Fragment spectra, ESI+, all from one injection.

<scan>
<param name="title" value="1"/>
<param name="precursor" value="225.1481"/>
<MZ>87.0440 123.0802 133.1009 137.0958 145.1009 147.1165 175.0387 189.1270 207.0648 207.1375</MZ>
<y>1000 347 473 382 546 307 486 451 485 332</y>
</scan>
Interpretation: Ion C13H21O3+, likely [M+H]+ of C13H20O3; structure open. Estimated probability 0.88. RT = 2.3 min.
Peaks:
  207.1375 C13H19O2+ loss of H2O
  189.1270 C13H17O+ loss of 2 H2O
  147.1165 C11H15+ loss of C2H6O3
  145.1009 C11H13+ loss of C2H8O3
  137.0958 C9H13O+ loss of C4H8O2
  133.1009 C10H13+ loss of C3H8O3
  123.0802 C8H11O+
  87.0440 C4H7O2+

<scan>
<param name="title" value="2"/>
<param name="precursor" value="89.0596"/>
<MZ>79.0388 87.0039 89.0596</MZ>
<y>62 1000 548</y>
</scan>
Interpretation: Ion formula C4H9O2+; adduct and structure open. This scan alone may not settle the call. RT = 1.3 min

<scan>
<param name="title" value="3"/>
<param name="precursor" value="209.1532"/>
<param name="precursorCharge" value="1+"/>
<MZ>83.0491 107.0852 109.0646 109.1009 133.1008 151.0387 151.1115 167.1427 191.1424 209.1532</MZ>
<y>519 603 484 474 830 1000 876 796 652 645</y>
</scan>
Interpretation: Ion C13H21O2+, likely [M+H]+ of C13H20O2; structure open. Estimated probability 0.87. RT = 2.2 min.
Peaks:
  209.1532 precursor
  191.1424 C13H19O+ loss of H2O
  167.1427 C11H19O+ loss of C2H2O
  151.1115 C10H15O+ loss of C3H6O
  133.1008 C10H13+ loss of C3H8O2
  109.1009 C8H13+
  109.0646 C7H9O+
  107.0852 C8H11+
  83.0491 C5H7O+

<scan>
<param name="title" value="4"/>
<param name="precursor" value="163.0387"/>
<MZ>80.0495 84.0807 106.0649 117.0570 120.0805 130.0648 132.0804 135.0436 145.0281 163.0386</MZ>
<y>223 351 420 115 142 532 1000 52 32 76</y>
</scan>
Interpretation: Small ions: 84.0807 C5H10N+. Commonly read as 84.0807 (lysine or pipecolate immonium), though other structures fit. Formula: undetermined. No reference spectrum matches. RT = 0.9 min

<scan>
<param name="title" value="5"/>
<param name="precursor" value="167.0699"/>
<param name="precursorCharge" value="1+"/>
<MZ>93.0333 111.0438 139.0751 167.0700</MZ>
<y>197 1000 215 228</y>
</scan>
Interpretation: [M+H]+ of C9H10O3, probably 3-Ethoxy-4-hydroxybenzaldehyde, CCOc1cc(C=O)ccc1O. Estimated probability 0.76. RT = 2.6 min.
Structure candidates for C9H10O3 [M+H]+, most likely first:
  3-Ethoxy-4-hydroxybenzaldehyde, CCOc1cc(C=O)ccc1O: 76%
  something else: 24%
Peaks:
  167.0700 precursor
  139.0751 C8H11O2+ loss of CO
  111.0438 C6H7O2+ loss of C3H4O
  93.0333 C6H5O+ loss of C3H6O2

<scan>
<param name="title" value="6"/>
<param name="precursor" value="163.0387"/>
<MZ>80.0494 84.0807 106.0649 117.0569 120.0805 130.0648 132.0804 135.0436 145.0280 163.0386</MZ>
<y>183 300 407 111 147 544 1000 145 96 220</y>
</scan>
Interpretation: Precursor loses CO to 135.0436. Small ions: 84.0807 C5H10N+. Commonly read as 84.0807 (lysine or pipecolate immonium), though other structures fit. Formula: undetermined. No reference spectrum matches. RT = 1.7 min

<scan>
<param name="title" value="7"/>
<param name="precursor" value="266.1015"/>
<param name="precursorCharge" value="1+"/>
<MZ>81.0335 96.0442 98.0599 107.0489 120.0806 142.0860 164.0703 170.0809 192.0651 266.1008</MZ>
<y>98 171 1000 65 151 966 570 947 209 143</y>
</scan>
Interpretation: [M+H]+ of C13H15NO5, probably Divaricataester A, CCOC(=O)C1CCC(=O)N1CC(=O)c1ccco1. Estimated probability 0.80. RT = 2.6 min.
Structure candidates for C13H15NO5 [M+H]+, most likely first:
  Divaricataester A, CCOC(=O)C1CCC(=O)N1CC(=O)c1ccco1: 80%
  something else: 20%
Peaks:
  266.1008 precursor
  192.0651 C10H10NO3+ from *C1CCC(=O)N1CC(=O)c1ccco1
  170.0809 C8H12NO3+ from *CN1C(=O)CCC1C(=O)OCC
  164.0703 C9H10NO2+
  142.0860 C7H12NO2+
  120.0806 C8H10N+
  107.0489 C7H7O+
  98.0599 C5H8NO+
  96.0442 C5H6NO+
  81.0335 C5H5O+

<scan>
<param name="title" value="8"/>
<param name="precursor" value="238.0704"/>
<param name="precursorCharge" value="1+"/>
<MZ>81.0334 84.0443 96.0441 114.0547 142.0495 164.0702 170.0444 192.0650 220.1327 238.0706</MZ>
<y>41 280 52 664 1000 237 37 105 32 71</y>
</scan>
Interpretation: Tentatively O=C(CN1C(=O)CCC1C(=O)O)c1ccco1 (C11H11NO5, [M+H]+). Estimated probability 0.69. RT = 0.9 min.
Structure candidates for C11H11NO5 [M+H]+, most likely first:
  O=C(CN1C(=O)CCC1C(=O)O)c1ccco1: 69%
  something else: 31%
Peaks:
  238.0706 precursor
  192.0650 C10H10NO3+ loss of CH2O2
  164.0702 C9H10NO2+ loss of C2H2O3
  142.0495 C6H8NO3+ loss of C5H4O2
  114.0547 C5H8NO2+
  96.0441 C5H6NO+
  84.0443 C4H6NO+
  81.0334 C5H5O+

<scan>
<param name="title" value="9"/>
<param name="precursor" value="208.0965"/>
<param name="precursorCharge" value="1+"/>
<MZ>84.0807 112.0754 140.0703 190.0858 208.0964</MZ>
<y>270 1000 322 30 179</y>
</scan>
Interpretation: [M+H]+ of C11H13NO3, probably 1-[2-(furan-2-yl)-2-oxoethyl]piperidin-2-one, O=C(CN1CCCCC1=O)c1ccco1. Estimated probability 0.78. RT = 2.1 min.
Structure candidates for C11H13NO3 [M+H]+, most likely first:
  1-[2-(furan-2-yl)-2-oxoethyl]piperidin-2-one, O=C(CN1CCCCC1=O)c1ccco1: 78%
  something else: 22%
Peaks:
  208.0964 precursor
  140.0703 C7H10NO2+ from *C(=O)CN1CCCCC1=O
  112.0754 C6H10NO+ from *CN1CCCCC1=O
  84.0807 C5H10N+ tetrahydropyridinium (piperidine type)

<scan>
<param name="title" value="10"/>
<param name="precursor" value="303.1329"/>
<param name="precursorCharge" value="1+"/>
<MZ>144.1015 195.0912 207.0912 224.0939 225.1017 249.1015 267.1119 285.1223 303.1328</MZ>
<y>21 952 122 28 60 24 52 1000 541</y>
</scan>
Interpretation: Tentatively Aspergillspin B, OCC(O)C(O)CC(O)c1nccc2c1[nH]c1ccccc12 (C16H18N2O4, [M+H]+). Estimated probability 0.62. RT = 1.6 min.
Structure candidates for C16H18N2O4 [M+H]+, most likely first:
  Aspergillspin B, OCC(O)C(O)CC(O)c1nccc2c1[nH]c1ccccc12: 62%
  something else: 38%
Peaks:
  303.1328 precursor
  285.1223 C16H17N2O3+ loss of H2O
  267.1119 C16H15N2O2+ loss of 2 H2O
  225.1017 C14H13N2O+ loss of C2H6O3
  207.0912 C14H11N2+ loss of C2H8O4
  195.0912 C13H11N2+

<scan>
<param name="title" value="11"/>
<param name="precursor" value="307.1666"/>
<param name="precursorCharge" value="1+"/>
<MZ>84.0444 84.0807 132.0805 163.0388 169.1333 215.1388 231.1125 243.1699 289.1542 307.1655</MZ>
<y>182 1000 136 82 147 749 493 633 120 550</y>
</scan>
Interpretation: Small ions: 169.1333 C9H17N2O+, 132.0805 C9H10N+, 84.0807 C5H10N+, 84.0444 C4H6NO+. Commonly read as 84.0807 (lysine or pipecolate immonium), 84.0444 (glutamate or glutamine fragment), though other structures fit. Formula: undetermined. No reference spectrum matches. RT = 1.0 min

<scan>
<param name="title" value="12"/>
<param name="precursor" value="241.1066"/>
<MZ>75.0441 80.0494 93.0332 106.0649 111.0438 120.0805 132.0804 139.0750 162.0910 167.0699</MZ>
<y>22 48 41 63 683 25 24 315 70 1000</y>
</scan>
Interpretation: Ion C12H17O5+, likely [M+H]+ of C12H16O5; structure open. Estimated probability 0.79. RT = 2.0 min.
Structure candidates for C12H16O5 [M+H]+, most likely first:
  CCOc1cc(C2OCC(CO)O2)ccc1O (in silico): 18%
  something else: 82%
Peaks:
  167.0699 C9H11O3+ loss of C3H6O2
  139.0750 C8H11O2+
  111.0438 C6H7O2+
  93.0332 C6H5O+

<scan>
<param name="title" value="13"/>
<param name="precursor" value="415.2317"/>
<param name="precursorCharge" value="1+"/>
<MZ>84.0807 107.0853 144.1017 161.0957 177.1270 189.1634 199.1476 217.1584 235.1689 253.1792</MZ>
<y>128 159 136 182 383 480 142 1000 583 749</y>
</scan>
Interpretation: Precursor loses C6H10O5 to 253.1792, C6H12O6 to 235.1689. Small ions: 144.1017 C7H14NO2+, 107.0853 C8H11+, 84.0807 C5H10N+. Formula: undetermined. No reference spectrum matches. RT = 2.5 min

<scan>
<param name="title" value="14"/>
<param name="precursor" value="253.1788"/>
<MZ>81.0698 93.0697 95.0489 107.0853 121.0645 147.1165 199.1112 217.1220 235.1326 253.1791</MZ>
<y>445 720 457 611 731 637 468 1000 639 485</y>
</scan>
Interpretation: Ion formula probably C15H25O3+. Estimated probability 0.70. RT = 3.0 min.
Peaks:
  253.1791 precursor
  147.1165 C11H15+
  121.0645 C8H9O+
  107.0853 C8H11+
  95.0489 C6H7O+
  93.0697 C7H9+
  81.0698 C6H9+

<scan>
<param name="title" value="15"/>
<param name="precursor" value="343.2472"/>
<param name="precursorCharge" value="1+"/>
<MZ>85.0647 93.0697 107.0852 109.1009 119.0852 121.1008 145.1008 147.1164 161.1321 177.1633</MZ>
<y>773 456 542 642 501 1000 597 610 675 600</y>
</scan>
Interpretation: Ion formula probably C19H35O5+. Estimated probability 0.70. RT = 3.2 min.
Peaks:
  177.1633 C13H21+
  161.1321 C12H17+
  147.1164 C11H15+
  145.1008 C11H13+
  121.1008 C9H13+
  119.0852 C9H11+
  109.1009 C8H13+
  107.0852 C8H11+
  93.0697 C7H9+
  85.0647 C5H9O+

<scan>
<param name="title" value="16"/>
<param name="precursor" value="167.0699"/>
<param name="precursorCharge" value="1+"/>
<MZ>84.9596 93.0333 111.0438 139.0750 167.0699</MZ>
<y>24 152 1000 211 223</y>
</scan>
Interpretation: [M+H]+ of C9H10O3, probably 3-Ethoxy-4-hydroxybenzaldehyde, CCOc1cc(C=O)ccc1O. Estimated probability 0.76. RT = 2.7 min.
Structure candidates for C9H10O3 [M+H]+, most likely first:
  3-Ethoxy-4-hydroxybenzaldehyde, CCOc1cc(C=O)ccc1O: 76%
  something else: 24%
Peaks:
  167.0699 precursor
  139.0750 C8H11O2+ loss of CO
  111.0438 C6H7O2+ loss of C3H4O
  93.0333 C6H5O+ loss of C3H6O2

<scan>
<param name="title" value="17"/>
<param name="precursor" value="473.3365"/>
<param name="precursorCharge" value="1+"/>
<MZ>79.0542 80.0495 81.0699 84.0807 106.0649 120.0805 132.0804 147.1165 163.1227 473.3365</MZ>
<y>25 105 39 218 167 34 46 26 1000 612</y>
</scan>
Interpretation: Ion formula probably C28H45N2O4+. Estimated probability 0.79. RT = 2.6 min.
Peaks:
  473.3365 precursor
  163.1227 C10H15N2+
  132.0804 C9H10N+
  106.0649 C7H8N+
  84.0807 C5H10N+
  80.0495 C5H6N+

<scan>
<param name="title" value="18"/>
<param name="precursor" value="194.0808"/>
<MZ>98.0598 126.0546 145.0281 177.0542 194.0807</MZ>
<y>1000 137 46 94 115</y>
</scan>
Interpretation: Ion formula probably C10H12NO3+. Estimated probability 0.71. RT = 1.7 min.
Peaks:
  194.0807 precursor
  177.0542 C10H9O3+ loss of NH3
  145.0281 C9H5O2+ loss of CH7NO
  126.0546 C6H8NO2+ loss of C4H4O
  98.0598 C5H8NO+ loss of C5H4O2

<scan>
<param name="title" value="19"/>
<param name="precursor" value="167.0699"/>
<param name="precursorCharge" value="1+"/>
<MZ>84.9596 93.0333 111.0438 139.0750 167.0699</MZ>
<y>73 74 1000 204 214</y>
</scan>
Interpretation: [M+H]+ of C9H10O3, probably 3-Ethoxy-4-hydroxybenzaldehyde, CCOc1cc(C=O)ccc1O. Estimated probability 0.76. RT = 2.9 min.
Structure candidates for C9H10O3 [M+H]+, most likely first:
  3-Ethoxy-4-hydroxybenzaldehyde, CCOc1cc(C=O)ccc1O: 76%
  something else: 24%
Peaks:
  167.0699 precursor
  139.0750 C8H11O2+ loss of CO
  111.0438 C6H7O2+ loss of C3H4O
  93.0333 C6H5O+ loss of C3H6O2

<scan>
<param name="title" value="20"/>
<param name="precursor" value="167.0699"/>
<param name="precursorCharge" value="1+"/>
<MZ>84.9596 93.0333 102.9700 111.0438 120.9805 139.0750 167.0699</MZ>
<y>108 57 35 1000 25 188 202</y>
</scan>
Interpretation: [M+H]+ of C9H10O3, probably 3-Ethoxy-4-hydroxybenzaldehyde, CCOc1cc(C=O)ccc1O. Estimated probability 0.76. RT = 3.0 min.
Structure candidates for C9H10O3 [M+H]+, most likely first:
  3-Ethoxy-4-hydroxybenzaldehyde, CCOc1cc(C=O)ccc1O: 76%
  something else: 24%
Peaks:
  167.0699 precursor
  139.0750 C8H11O2+ loss of CO
  111.0438 C6H7O2+ loss of C3H4O
  93.0333 C6H5O+ loss of C3H6O2

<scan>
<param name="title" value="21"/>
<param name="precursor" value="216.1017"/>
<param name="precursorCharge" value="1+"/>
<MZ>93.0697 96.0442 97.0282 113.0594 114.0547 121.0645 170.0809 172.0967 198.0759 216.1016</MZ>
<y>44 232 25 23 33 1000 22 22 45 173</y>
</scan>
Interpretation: Ion C13H14NO2+, likely [M+H]+ of C13H13NO2; structure open. Estimated probability 0.77. RT = 0.8 min.
Structure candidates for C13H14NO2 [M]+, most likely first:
  Oc1ccc(CC[n+]2cccc(O)c2)cc1 (in silico): 19%
  something else: 81%
Peaks:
  216.1016 precursor
  121.0645 C8H9O+ loss of C5H5NO
  96.0442 C5H6NO+
  93.0697 C7H9+

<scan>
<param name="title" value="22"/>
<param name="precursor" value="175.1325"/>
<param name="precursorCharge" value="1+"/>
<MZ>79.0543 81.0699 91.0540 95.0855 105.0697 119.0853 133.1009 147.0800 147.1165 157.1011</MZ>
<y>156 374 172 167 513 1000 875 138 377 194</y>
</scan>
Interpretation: Ion C9H19O3+, likely [M+H]+ of C9H18O3; structure open. RT = 2.5 min

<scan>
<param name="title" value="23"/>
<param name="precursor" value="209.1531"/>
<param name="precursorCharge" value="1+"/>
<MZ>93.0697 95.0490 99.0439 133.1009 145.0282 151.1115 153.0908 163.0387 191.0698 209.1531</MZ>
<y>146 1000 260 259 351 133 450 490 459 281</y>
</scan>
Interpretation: Ion C13H21O2+, likely [M+H]+ of C13H20O2; structure open. Estimated probability 0.73. RT = 2.7 min.
Peaks:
  209.1531 precursor
  153.0908 C9H13O2+ loss of C4H8
  151.1115 C10H15O+ loss of C3H6O
  133.1009 C10H13+ loss of C3H8O2
  99.0439 C5H7O2+
  95.0490 C6H7O+
  93.0697 C7H9+

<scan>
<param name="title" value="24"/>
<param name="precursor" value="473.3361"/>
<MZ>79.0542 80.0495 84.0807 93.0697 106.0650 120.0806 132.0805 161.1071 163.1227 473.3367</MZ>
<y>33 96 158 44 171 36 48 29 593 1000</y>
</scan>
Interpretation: Ion formula probably C28H45N2O4+. Estimated probability 0.79. RT = 2.7 min.
Peaks:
  473.3367 precursor
  163.1227 C10H15N2+
  161.1071 C10H13N2+
  132.0805 C9H10N+
  120.0806 C8H10N+
  106.0650 C7H8N+
  93.0697 C7H9+
  84.0807 C5H10N+
  80.0495 C5H6N+
  79.0542 C6H7+

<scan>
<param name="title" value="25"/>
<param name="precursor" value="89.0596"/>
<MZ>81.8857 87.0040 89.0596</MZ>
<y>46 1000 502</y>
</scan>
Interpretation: Ion formula probably C4H9O2+. This scan alone may not settle the call. RT = 1.1 min

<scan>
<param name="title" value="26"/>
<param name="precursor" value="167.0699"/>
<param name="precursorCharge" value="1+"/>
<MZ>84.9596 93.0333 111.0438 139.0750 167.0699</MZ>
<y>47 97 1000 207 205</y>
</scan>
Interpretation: [M+H]+ of C9H10O3, probably 3-Ethoxy-4-hydroxybenzaldehyde, CCOc1cc(C=O)ccc1O. Likely class: Organooxygen compounds. Estimated probability 0.76. RT = 2.8 min.
Structure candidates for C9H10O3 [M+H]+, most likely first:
  3-Ethoxy-4-hydroxybenzaldehyde, CCOc1cc(C=O)ccc1O: 76%
  something else: 24%
Peaks:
  167.0699 precursor
  139.0750 C8H11O2+ loss of CO
  111.0438 C6H7O2+ loss of C3H4O
  93.0333 C6H5O+ loss of C3H6O2

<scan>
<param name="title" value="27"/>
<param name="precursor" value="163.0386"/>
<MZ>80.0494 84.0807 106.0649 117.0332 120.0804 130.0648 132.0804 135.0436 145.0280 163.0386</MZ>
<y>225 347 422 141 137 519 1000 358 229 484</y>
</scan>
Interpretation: Precursor loses H2O to 145.0280, CO to 135.0436, CH2O2 to 117.0332. Small ions: 84.0807 C5H10N+. Commonly read as 84.0807 (lysine or pipecolate immonium), though other structures fit. Formula: undetermined. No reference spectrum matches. RT = 1.6 min

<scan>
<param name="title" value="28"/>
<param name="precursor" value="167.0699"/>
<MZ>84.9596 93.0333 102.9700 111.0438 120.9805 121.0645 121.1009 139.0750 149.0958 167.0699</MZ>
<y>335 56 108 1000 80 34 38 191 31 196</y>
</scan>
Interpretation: Tentatively 3-Ethoxy-4-hydroxybenzaldehyde, CCOc1cc(C=O)ccc1O or a related isomer (C9H10O3, [M+H]+). Estimated probability 0.66. RT = 3.3 min.
Structure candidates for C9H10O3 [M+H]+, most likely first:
  3-Ethoxy-4-hydroxybenzaldehyde, CCOc1cc(C=O)ccc1O: 44%
  3-phenyllactic acid, O=C(O)C(O)Cc1ccccc1: 9%
  something else: 47%
Peaks:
  167.0699 precursor
  139.0750 C8H11O2+ loss of CO
  111.0438 C6H7O2+ loss of C3H4O
  93.0333 C6H5O+ loss of C3H6O2

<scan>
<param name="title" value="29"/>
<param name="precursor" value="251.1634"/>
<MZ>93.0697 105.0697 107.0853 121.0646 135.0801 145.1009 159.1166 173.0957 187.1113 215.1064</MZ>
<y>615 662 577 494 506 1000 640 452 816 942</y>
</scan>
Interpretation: Ion C15H23O3+, likely [M+H]+ of C15H22O3; structure open. Estimated probability 0.84. RT = 2.6 min.
Peaks:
  187.1113 C13H15O+ loss of C2H8O2
  173.0957 C12H13O+ loss of C3H10O2
  159.1166 C12H15+ loss of C3H8O3
  145.1009 C11H13+
  135.0801 C9H11O+
  121.0646 C8H9O+
  107.0853 C8H11+
  105.0697 C8H9+
  93.0697 C7H9+

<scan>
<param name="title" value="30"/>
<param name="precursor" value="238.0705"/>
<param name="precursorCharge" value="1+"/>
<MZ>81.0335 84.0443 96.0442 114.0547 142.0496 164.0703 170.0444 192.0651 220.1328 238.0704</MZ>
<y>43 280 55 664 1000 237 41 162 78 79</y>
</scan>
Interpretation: Tentatively O=C(CN1C(=O)CCC1C(=O)O)c1ccco1 (C11H11NO5, [M+H]+). Estimated probability 0.69. RT = 0.8 min.
Structure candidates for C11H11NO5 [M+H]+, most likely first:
  O=C(CN1C(=O)CCC1C(=O)O)c1ccco1: 69%
  something else: 31%
Peaks:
  238.0704 precursor
  192.0651 C10H10NO3+ loss of CH2O2
  170.0444 C7H8NO4+ loss of C4H4O
  164.0703 C9H10NO2+ loss of C2H2O3
  142.0496 C6H8NO3+ loss of C5H4O2
  114.0547 C5H8NO2+
  96.0442 C5H6NO+
  84.0443 C4H6NO+
  81.0335 C5H5O+

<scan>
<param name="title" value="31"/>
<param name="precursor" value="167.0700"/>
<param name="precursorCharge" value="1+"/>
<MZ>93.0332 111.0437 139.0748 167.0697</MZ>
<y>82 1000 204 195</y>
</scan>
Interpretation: [M+H]+ of C9H10O3, probably 3-Ethoxy-4-hydroxybenzaldehyde, CCOc1cc(C=O)ccc1O. Likely class: Organooxygen compounds. Estimated probability 0.76. RT = 2.5 min.
Structure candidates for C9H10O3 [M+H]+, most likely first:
  3-Ethoxy-4-hydroxybenzaldehyde, CCOc1cc(C=O)ccc1O: 76%
  something else: 24%
Peaks:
  167.0697 precursor
  139.0748 C8H11O2+ loss of CO
  111.0437 C6H7O2+ loss of C3H4O
  93.0332 C6H5O+ loss of C3H6O2

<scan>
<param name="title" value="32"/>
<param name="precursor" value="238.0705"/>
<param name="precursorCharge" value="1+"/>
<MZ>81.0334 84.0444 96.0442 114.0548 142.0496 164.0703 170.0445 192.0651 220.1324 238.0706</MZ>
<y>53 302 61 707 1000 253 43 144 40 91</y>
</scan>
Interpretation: Tentatively O=C(CN1C(=O)CCC1C(=O)O)c1ccco1 (C11H11NO5, [M+H]+). Likely class: Carboxylic acids and derivatives. Estimated probability 0.68. RT = 1.1 min.
Structure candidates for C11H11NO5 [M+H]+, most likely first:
  O=C(CN1C(=O)CCC1C(=O)O)c1ccco1: 68%
  something else: 32%
Peaks:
  238.0706 precursor
  192.0651 C10H10NO3+ loss of CH2O2
  170.0445 C7H8NO4+ loss of C4H4O
  164.0703 C9H10NO2+ loss of C2H2O3
  142.0496 C6H8NO3+ loss of C5H4O2
  114.0548 C5H8NO2+
  96.0442 C5H6NO+
  84.0444 C4H6NO+
  81.0334 C5H5O+

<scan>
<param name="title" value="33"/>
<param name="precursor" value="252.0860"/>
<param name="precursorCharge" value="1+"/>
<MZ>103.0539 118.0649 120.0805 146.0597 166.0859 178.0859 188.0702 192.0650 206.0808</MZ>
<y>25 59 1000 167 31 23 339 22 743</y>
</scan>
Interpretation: [M+H]+ of C12H13NO5, probably n-carboxyacetyl-d-phenylalanine, O=C(O)CC(=O)NC(Cc1ccccc1)C(=O)O. Estimated probability 0.75. RT = 2.0 min.
Structure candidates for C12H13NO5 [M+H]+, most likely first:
  n-carboxyacetyl-d-phenylalanine, O=C(O)CC(=O)NC(Cc1ccccc1)C(=O)O: 75%
  something else: 25%
Peaks:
  206.0808 C11H12NO3+ loss of CH2O2
  188.0702 C11H10NO2+ loss of CH2O2 + H2O
  146.0597 C9H8NO+
  120.0805 C8H10N+ phenylalanine immonium
  118.0649 C8H8N+

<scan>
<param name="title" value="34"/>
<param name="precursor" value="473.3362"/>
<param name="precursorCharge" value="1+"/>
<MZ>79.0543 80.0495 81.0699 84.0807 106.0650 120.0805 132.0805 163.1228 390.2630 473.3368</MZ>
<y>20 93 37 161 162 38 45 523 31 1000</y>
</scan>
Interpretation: Ion formula probably C28H45N2O4+. Estimated probability 0.79. RT = 2.4 min.
Peaks:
  473.3368 precursor
  390.2630 C23H36NO4+ loss of C5H9N
  163.1228 C10H15N2+
  132.0805 C9H10N+
  120.0805 C8H10N+
  106.0650 C7H8N+
  84.0807 C5H10N+
  81.0699 C6H9+
  80.0495 C5H6N+

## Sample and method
Instrument: Q Exactive
Run type: standard
Material: tobacco stain extract
Method: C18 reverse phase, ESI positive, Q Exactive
Extract: methanol-water (1:1)
Title: phase2 1000 teeth
Accession: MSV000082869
